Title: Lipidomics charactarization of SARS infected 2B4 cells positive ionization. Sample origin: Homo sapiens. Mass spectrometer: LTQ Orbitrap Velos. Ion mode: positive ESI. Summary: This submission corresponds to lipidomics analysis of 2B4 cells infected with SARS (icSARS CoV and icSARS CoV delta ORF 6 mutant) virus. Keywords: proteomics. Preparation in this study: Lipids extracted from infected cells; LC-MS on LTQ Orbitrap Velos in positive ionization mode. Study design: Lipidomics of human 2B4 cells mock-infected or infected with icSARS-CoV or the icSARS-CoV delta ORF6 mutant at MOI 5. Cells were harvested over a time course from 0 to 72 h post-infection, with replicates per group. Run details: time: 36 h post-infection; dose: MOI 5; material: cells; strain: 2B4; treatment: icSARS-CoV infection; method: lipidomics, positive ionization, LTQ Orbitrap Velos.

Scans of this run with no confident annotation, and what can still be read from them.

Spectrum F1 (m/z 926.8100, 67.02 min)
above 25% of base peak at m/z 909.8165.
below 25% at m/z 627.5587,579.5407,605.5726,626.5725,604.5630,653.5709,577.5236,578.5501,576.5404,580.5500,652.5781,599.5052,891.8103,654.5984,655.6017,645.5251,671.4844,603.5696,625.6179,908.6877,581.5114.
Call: Ion formula probably C59H106NO6+. What was isolated is the M+2 isotope of that ion.

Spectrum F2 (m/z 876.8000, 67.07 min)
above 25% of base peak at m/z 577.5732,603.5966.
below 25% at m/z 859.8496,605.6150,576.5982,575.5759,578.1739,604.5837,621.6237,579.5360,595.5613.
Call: The ion is C55H106NO6+. This scan alone may not settle the call.

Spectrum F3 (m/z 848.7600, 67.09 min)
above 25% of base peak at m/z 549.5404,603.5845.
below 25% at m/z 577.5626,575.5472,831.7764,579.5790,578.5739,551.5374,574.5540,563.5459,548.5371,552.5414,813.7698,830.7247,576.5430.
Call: The ion is C53H100NO6+. What was isolated is the M+2 isotope of that ion.

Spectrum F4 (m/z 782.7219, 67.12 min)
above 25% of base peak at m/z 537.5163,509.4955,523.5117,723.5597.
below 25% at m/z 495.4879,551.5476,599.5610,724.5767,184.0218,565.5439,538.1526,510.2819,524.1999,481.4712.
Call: Ion formula probably C48H96NO6+.

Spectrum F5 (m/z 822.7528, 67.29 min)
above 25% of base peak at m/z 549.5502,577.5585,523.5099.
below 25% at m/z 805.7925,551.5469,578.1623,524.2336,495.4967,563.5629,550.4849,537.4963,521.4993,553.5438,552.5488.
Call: Ion formula probably C51H100NO6+.
Assigned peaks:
  523.5099 C34H67O3+

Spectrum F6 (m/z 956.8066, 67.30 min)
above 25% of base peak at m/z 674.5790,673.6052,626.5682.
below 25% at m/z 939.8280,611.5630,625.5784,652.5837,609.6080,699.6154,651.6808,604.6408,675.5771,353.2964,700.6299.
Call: Ion formula probably C63H106NO5+. This scan alone may not settle the call.

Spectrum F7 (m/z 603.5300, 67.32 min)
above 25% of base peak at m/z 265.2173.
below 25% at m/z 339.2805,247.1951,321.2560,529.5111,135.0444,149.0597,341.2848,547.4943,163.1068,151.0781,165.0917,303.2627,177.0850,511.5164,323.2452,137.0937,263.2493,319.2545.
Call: Ion formula probably C39H71O4+. This scan alone may not settle the call.
Assigned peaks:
  135.0444 C8H7O2+
  149.0597 C9H9O2+
  265.2173 C17H29O2+
  321.2560 C24H33+

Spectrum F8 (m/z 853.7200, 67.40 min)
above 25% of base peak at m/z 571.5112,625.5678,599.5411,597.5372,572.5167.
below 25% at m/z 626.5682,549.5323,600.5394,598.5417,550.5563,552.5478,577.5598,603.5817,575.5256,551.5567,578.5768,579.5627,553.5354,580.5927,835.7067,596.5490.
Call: The ion is C53H98NaO6+. This scan alone may not settle the call.

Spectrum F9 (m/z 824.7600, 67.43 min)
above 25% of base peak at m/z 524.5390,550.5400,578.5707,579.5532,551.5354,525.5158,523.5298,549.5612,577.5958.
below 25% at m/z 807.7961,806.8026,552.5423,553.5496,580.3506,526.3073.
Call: Ion formula probably C51H100NO6+. What was isolated is the M+2 isotope of that ion.

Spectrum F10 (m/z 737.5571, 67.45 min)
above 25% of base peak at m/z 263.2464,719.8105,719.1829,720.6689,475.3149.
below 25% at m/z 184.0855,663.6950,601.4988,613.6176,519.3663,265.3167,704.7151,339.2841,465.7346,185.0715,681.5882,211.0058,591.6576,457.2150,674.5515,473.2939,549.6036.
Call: Ion formula probably C42H78N2O6P+. This scan alone may not settle the call.

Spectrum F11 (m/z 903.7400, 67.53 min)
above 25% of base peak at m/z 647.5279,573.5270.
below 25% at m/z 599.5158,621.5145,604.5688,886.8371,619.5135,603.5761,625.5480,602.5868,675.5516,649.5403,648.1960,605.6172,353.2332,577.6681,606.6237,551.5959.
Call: The ion is C57H100NaO6+. This scan alone may not settle the call.

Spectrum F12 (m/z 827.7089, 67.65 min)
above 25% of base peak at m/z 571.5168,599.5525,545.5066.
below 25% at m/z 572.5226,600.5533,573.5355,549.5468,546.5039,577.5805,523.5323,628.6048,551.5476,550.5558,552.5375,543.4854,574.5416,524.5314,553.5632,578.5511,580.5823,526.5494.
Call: The ion is C51H96NaO6+. This scan alone may not settle the call.

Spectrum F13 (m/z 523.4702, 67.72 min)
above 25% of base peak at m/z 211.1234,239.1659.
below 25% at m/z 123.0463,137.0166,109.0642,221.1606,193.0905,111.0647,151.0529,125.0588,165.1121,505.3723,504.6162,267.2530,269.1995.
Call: The ion is C33H63O4+. This scan alone may not settle the call.

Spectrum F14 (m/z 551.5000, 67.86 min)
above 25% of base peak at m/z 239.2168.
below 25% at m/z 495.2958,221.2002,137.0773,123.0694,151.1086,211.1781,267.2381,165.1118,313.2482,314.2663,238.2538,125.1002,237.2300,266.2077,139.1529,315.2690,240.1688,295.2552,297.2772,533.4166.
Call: The ion is C35H67O4+. This scan alone may not settle the call.

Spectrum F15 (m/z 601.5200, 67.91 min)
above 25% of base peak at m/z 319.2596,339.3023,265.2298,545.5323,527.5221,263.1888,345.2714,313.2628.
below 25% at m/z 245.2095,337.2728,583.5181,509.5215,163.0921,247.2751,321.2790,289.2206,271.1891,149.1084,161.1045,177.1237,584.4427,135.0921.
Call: Ion formula probably C39H69O4+. This scan alone may not settle the call. Some main peaks are unassigned, so the spectrum may be mixed.

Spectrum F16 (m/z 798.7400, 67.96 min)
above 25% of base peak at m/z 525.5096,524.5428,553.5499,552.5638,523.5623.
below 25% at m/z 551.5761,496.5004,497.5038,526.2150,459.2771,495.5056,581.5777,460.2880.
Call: Ion formula probably C49H98NO6+. What was isolated is the M+2 isotope of that ion.

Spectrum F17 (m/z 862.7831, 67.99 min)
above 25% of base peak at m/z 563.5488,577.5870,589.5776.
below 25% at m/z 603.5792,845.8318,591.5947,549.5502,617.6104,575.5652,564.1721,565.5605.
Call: The ion is C54H104NO6+. This scan alone may not settle the call.

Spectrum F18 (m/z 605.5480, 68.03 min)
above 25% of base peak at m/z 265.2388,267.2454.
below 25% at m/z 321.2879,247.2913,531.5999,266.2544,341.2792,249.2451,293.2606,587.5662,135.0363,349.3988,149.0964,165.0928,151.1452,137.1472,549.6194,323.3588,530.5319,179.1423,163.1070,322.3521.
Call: The ion is C39H73O4+. This scan alone may not settle the call. Some main peaks are unassigned, so the spectrum may be mixed.

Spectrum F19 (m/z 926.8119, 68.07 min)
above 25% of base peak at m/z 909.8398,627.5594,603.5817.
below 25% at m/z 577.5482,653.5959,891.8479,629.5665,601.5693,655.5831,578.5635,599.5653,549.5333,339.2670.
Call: Ion formula probably C59H108NO6+. This scan alone may not settle the call.

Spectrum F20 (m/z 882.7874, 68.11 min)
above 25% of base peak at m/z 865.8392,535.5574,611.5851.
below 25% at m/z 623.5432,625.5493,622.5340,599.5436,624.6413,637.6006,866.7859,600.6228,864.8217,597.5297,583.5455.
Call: Ion formula probably C57H104NO5+. This scan alone may not settle the call.

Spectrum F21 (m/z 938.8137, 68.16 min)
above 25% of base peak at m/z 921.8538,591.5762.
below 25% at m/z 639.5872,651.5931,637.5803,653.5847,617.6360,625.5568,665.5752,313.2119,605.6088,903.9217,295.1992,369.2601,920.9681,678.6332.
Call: Ion formula probably C60H108NO6+.

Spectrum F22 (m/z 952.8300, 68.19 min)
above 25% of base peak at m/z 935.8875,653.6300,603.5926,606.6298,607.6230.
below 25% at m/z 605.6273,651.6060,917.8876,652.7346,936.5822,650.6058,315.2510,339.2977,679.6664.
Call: Ion formula probably C61H110NO6+. This scan alone may not settle the call.
Assigned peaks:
  651.6060 C45H79O2+
